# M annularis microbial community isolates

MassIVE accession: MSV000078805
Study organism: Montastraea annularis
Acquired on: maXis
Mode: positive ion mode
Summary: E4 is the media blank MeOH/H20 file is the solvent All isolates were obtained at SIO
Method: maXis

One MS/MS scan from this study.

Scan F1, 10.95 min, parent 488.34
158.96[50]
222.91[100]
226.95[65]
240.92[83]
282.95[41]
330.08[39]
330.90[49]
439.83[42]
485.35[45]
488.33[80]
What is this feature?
Tentative composition C29H46NO5+. The call may need more than this one scan.
